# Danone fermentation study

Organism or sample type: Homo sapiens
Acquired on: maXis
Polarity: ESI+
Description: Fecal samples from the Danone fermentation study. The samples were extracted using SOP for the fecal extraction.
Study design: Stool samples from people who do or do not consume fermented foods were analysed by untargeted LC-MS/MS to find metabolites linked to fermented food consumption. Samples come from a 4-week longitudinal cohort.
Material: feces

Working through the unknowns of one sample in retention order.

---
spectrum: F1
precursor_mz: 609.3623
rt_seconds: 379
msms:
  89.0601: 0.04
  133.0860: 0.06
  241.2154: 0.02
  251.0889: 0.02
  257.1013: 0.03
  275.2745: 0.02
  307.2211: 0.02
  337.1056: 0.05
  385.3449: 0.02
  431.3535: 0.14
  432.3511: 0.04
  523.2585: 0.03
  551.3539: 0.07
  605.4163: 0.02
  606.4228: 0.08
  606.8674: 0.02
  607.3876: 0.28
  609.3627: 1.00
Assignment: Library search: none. No formula scored well. Small ions: 133.0860 C6H13O3+, 89.0601 C4H9O2+. Possible markers: 133.0860 (polyethylene glycol unit).

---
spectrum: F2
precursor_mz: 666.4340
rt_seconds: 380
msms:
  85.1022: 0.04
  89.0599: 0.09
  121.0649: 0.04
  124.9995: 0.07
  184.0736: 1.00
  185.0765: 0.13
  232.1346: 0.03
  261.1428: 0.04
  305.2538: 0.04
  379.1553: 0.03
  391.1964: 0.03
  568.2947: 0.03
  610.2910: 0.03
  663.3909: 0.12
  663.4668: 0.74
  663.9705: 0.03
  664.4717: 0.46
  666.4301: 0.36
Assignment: Composition C33H65NO10P+; not identified further. This scan alone may not settle the call.

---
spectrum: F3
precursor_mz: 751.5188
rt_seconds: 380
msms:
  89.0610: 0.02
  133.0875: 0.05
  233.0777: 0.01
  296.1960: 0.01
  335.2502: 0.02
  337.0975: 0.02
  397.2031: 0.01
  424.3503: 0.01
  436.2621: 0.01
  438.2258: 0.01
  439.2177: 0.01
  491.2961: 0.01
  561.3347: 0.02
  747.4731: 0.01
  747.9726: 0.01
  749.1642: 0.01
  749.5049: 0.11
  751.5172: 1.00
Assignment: Ion formula probably C37H76NaO13+. Another ion of the same compound would help confirm this.

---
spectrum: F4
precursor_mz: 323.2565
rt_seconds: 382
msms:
  83.0843: 0.02
  95.0840: 0.02
  97.1023: 0.02
  121.1005: 0.02  # C9H13+
  123.1164: 0.02  # C9H15+
  135.1180: 0.02
  139.1129: 0.02
  153.1259: 0.02  # C8H18NaO+
  167.1465: 0.02
  177.1607: 0.02
  181.1558: 0.02  # C10H22NaO+
  185.1513: 0.02
  213.1862: 0.02  # C13H25O2+
  247.2419: 0.04  # C18H31+ loss of H5NaO3
  265.2506: 0.09  # C16H34NaO+ loss of C2H2O2
  283.2631: 0.18  # C18H35O2+ loss of HNaO
  321.2334: 0.07
  323.2561: 1.00  # precursor
Assignment: Ion formula probably C18H36NaO3+. (p = 0.85)

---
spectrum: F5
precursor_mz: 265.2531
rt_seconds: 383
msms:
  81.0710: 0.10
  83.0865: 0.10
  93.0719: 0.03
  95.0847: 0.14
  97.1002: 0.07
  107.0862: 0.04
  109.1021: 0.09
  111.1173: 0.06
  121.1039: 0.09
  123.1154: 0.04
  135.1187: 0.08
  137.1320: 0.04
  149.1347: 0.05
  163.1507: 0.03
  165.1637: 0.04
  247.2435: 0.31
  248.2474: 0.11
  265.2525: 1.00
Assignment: Composition C18H33O+; not identified further. This scan alone may not settle the call.

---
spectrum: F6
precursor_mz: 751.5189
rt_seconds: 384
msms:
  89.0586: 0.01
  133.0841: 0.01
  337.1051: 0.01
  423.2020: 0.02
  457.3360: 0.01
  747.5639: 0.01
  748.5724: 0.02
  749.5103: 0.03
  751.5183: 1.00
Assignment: Composition C37H76NaO13+; not identified further. Another ion of the same compound would help confirm this.

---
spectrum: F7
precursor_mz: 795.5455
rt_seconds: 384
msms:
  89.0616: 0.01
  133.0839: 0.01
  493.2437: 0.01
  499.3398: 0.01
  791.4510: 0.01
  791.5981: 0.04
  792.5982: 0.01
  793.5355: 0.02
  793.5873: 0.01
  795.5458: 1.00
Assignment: Ion formula probably C39H80NaO14+. Another ion of the same compound would help confirm this.

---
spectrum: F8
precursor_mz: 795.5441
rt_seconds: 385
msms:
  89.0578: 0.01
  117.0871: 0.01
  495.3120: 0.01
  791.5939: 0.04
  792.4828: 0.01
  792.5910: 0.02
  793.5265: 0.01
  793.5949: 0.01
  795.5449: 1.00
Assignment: Ion formula probably C39H80NaO14+. Another ion of the same compound would help confirm this.
